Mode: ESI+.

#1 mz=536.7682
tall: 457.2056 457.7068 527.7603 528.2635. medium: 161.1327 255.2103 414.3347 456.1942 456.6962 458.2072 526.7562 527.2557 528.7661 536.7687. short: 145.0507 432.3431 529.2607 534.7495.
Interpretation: Fragments with one fitting formula: 161.1327 C12H17+. No confident formula. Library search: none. Retention time: 3.1 min.

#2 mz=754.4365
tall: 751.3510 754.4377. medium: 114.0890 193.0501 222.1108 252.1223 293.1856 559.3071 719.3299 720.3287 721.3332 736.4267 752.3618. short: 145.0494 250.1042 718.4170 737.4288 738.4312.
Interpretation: Neutral losses: H2O to 736.4267, 2 H2O to 718.4170. No confident formula. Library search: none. Retention time: 3.2 min.

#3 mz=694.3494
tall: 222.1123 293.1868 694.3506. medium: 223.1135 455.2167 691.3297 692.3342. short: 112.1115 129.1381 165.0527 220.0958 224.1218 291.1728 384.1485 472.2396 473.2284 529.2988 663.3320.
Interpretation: [M+H]+ of C37H48N4O9; best candidate, uncertain: O=C(C=Cc1ccc(O)c(O)c1)NCCCN(CCCCNCCCNC(=O)CCc1ccc(O)c(O)c1)C(=O)CCc1ccc(O)c(O)c1. What was isolated is the M+1 isotope of that ion. Retention time: 2.6 min.

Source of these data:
Organism or sample type: Solanum lycopersicum
Instrument: maXis
Material: petiole
Method: maXis QTOF, C18, positive mode
Data set: 3D Nightshade MaXis
Keywords: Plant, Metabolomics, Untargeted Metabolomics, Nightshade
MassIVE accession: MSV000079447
